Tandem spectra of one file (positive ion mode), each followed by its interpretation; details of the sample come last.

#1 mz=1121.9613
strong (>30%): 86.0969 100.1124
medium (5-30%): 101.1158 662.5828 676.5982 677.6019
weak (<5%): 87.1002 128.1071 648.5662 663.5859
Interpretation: Small ions: 100.1124 C6H14N+, 86.0969 C5H12N+. No formula scored well. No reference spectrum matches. Eluted at 681 s.

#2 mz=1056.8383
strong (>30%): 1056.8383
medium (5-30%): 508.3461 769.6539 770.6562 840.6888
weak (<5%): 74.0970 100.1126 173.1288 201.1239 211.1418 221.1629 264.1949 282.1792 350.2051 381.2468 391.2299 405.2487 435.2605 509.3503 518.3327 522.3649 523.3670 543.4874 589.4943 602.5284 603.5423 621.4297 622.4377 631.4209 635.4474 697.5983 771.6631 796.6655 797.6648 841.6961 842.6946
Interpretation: Small ions: 100.1126 C6H14N+, 74.0970 C4H12N+. No formula scored well. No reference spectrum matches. Eluted at 681 s.

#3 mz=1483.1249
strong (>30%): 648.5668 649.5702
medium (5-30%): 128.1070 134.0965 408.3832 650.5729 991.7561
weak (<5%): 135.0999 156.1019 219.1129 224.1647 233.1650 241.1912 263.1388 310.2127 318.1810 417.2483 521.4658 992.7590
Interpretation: Small ions: 134.0965 C9H12N+, 128.1070 C7H14NO+. No formula scored well. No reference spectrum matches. Eluted at 682 s.

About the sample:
Source given for the study: environmental samples
Mass spectrometer: Q Exactive HF
Preparation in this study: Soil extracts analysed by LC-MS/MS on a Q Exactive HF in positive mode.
Setting: forest
Material: forest soil
Method: positive mode LC-MS/MS, Q Exactive HF
Title: Tuebingen Forest Soil Meta-Metabolome
MassIVE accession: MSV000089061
